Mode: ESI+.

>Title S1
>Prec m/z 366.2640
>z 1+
    95.0862=621 C7H11+
    99.0804=351 C6H11O+
    109.1012=877 C8H13+
    113.0604=363 C6H9O2+
    123.1169=485 C9H15+
    135.0804=330 C9H11O+
    140.1443=400 C9H18N+
    146.0601=372 C9H8NO+
    149.0152=350
    149.0597=999 C9H9O2+
ID: Tentative composition C21H36NO4+. (p = 0.70). tR 14.6 min.
Possible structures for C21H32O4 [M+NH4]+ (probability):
- 16% COC(=O)C1(C)CCCC2(C)C1CCC1=CC3(C(C)C)CCC12OO3
- 84% something else

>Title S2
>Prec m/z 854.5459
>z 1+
    103.0390=999 C4H7O3+
    121.0647=63 C8H9O+
    133.0859=57 C6H13O3+
    147.0651=88 C6H11O4+
    147.0803=68 C10H11O+
    149.0959=23
    165.0908=59 C10H13O2+
    233.1897=199 C16H25O+
    235.1172=27
    277.2162=232 C18H29O2+
ID: [M+NH4]+ of C42H76O16; a weak lead is CCCCCCCCc1ccc(OCCOCCOCCOCCOCCOCCOCCOCCOCCOCCOCCOCCOCCOCC(=O)O)cc1 or something close to it. (p = 0.51). tR 14.6 min.
Possible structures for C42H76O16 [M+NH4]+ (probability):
- 30% CCCCCCCCc1ccc(OCCOCCOCCOCCOCCOCCOCCOCCOCCOCCOCCOCCOCCOCC(=O)O)cc1
- 12% CC(C)(C)CC(C)(C)c1ccc(OCCOCCOCCOCCOCCOCCOCCOCCOCCOCCOCCOCCOCCOCC(=O)O)cc1 (in silico)
- 58% something else

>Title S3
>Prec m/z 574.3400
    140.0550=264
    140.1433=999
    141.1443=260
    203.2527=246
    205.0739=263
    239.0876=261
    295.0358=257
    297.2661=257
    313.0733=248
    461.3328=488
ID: Ranked ion formulas (unconfirmed): C29H52NO8S+ 0.10. Fragments with one fitting formula: 140.1433 C9H18N+. tR 14.7 min.

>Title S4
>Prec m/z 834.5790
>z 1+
    133.0859=120 C6H13O3+
    177.1118=22
    227.2003=999 C14H27O2+
    747.4897=37
ID: [M+NH4]+ of C40H80O16; a weak lead is CCCCCCCCCCCC(=O)OCCOCCOCCOCCOCCOCCOCCOCCOCCOCCOCCOCCOCCOCCO or something close to it. (p = 0.51). tR 14.9 min.
Possible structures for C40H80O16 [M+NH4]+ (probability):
- 51% CCCCCCCCCCCC(=O)OCCOCCOCCOCCOCCOCCOCCOCCOCCOCCOCCOCCOCCOCCO
- 49% something else

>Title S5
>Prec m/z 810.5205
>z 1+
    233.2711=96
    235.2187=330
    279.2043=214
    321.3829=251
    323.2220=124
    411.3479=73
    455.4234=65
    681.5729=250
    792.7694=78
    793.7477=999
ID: Ion formula C40H76NO15+; adduct and structure open. A better scan would help confirm this. Some main peaks are unassigned, so the spectrum may be mixed. tR 14.9 min.

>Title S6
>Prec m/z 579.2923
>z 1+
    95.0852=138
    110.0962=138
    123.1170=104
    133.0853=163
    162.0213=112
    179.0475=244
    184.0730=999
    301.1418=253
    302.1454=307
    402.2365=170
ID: Fragments with one fitting formula: 123.1170 C9H15+, 110.0962 C7H12N+, 95.0852 C7H11+. tR 15.0 min.

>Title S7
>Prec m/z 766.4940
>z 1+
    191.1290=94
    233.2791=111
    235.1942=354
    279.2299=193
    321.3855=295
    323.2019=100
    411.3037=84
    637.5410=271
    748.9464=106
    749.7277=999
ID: Ion formula C38H72NO14+; adduct and structure open. A better scan would help confirm this. Some main peaks are unassigned, so the spectrum may be mixed. tR 15.1 min.

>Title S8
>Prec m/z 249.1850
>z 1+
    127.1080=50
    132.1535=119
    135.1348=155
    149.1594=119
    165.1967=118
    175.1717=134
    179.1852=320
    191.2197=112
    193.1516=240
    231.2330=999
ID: Ion formula C16H25O2+; adduct and structure open. A better scan would help confirm this. Some main peaks are unassigned, so the spectrum may be mixed. tR 15.2 min.

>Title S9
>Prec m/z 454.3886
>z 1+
    109.1012=46 C8H13+
    123.1167=38
    135.1164=44 C10H15+
    149.0595=43 C9H9O2+
    255.2118=36
    271.2059=37
    273.2209=47
    365.3202=197 C27H41+ (loss of H11NO4)
    383.3306=999 C27H43O+ (loss of H9NO3)
    401.3408=105 C27H45O2+ (loss of 2 H2O + NH3)
ID: Ion formula C27H52NO4+; adduct and structure open. Likely class: Steroids and steroid derivatives. A better scan would help confirm this. (p = 0.93). tR 15.3 min.

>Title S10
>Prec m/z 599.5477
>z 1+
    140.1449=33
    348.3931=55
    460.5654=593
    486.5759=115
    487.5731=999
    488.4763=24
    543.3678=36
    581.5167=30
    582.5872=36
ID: Ion formula C35H67N8+; adduct and structure open. A better scan would help confirm this. Some main peaks are unassigned, so the spectrum may be mixed. tR 15.3 min.

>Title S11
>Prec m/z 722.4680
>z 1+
    103.0391=999 C4H7O3+
    121.0648=80 C8H9O+
    133.0860=58 C6H13O3+
    147.0652=96 C6H11O4+
    147.0804=63 C10H11O+
    165.0910=83 C10H13O2+
    233.1899=192 C16H25O+
    235.1176=49 C10H19O6+
    277.2164=279 C18H29O2+
    722.4676=28 C36H68NO13+ precursor
ID: [M+NH4]+ of C36H64O13; best candidate, uncertain: CC(C)(C)CC(C)(C)c1ccc(OCCOCCOCCOCCOCCOCCOCCOCCOCCOCCOCC(=O)O)cc1. (p = 0.54). tR 15.4 min.
Possible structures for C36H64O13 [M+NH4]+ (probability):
- 54% CC(C)(C)CC(C)(C)c1ccc(OCCOCCOCCOCCOCCOCCOCCOCCOCCOCCOCC(=O)O)cc1
- 14% CCCCCCCCc1ccc(OCCOCCOCCOCCOCCOCCOCCOCCOCCOCCOCC(=O)O)cc1
- 32% something else

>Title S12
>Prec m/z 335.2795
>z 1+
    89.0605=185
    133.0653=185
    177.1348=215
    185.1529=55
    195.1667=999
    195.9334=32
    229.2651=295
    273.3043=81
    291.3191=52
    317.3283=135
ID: Ion formula C18H39O5+; adduct and structure open. A better scan would help confirm this. Some main peaks are unassigned, so the spectrum may be mixed. tR 15.4 min.

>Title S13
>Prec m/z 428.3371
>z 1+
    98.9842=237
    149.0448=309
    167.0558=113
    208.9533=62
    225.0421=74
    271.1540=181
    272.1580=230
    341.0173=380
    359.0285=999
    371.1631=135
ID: Reads as siloxane background ion. (p = 0.95). tR 15.4 min.

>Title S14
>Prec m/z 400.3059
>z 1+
    121.0648=266 C8H9O+
    133.0859=170
    165.0908=338 C10H13O2+
    177.1124=36
    209.1166=139 C12H17O3+ (loss of C10H25NO2)
    233.1894=37
    271.1539=999 C14H23O5+ from *c1ccc(OCCOCCOCCOCCO)cc1
    277.2160=60
    287.1415=34
    383.2759=34
ID: [M+NH4]+ of C22H38O5, probably Triton X-45(n=4), CC(C)(C)CC(C)(C)c1ccc(OCCOCCOCCOCCO)cc1. (p = 0.74). tR 15.6 min.
Possible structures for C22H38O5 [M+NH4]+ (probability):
- 74% Triton X-45(n=4), CC(C)(C)CC(C)(C)c1ccc(OCCOCCOCCOCCO)cc1
- 4% CCCCCC(C)(C)c1ccc(OCCOCCOCCOCCO)cc1
- 22% something else

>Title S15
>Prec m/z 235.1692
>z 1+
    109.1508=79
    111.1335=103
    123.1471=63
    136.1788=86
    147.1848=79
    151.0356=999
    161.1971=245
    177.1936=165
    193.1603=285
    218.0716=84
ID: Ion formula C15H23O2+; adduct and structure open. A better scan would help confirm this. Some main peaks are unassigned, so the spectrum may be mixed. tR 15.6 min.

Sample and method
Organism: Homo sapiens
Mass spectrometer: LTQ Orbitrap Velos
Run details: method: lipidomics LC-MS/MS positive mode, HSS T3 column, LTQ Orbitrap Velos; material: primary human airway epithelial cells; time: 24 h; treatment: mock infection
Title: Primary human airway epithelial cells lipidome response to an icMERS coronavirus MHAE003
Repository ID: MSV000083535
